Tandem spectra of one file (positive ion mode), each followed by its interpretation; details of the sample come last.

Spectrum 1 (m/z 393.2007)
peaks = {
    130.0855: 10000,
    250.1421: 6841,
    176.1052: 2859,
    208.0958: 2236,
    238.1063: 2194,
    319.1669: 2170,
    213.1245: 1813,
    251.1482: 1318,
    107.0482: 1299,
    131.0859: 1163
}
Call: Ion C20H29N2O6+, likely [M+H]+ of C20H28N2O6; structure open. Likely class: Carboxylic acids and derivatives. RT 3.8 min.
Peaks:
m/z 107.0482 C7H7O+
m/z 130.0855 C6H12NO2+
m/z 176.1052 C11H14NO+
m/z 208.0958 C11H14NO3+ loss of C9H15NO3
m/z 238.1063 C12H16NO4+ loss of C8H13NO2
m/z 250.1421 C14H20NO3+ loss of C6H9NO3
Candidates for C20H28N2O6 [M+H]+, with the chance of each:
CCOC(=O)C(CCc1cccc(O)c1)NC(C)C(=O)N1CCCC1C(=O)O (in silico): 0.11
CCOC(=O)C(NC(C)C(=O)N1CCCC1C(=O)O)C(O)Cc1ccccc1 (in silico): 0.04
CCOC(=O)C(COCc1ccccc1)NC(C)C(=O)N1CCCC1C(=O)O: 0.03
something else: 0.82

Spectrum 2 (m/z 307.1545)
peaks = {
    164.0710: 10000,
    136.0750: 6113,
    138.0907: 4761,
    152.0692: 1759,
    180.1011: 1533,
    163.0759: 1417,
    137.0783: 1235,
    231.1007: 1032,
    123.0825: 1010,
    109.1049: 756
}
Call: Low-mass fragments fit 136.0750 C8H10NO+. Often a marker: 136.0750 (tyrosine immonium); isomers are possible. RT 3.8 min.

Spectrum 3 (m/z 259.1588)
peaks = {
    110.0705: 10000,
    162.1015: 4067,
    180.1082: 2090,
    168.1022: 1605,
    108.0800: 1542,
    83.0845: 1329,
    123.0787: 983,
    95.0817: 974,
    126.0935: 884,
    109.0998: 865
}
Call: Low-mass fragments fit 110.0705 C5H8N3+, 108.0800 C7H10N+. Often a marker: 110.0705 (histidine immonium); isomers are possible. RT 4.1 min.

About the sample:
Study organism: Homo sapiens
Acquired on: maXis
Run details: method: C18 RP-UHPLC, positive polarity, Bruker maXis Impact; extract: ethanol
Project: CIAO C18-LC-MS/MS Positive Polarity
Accession: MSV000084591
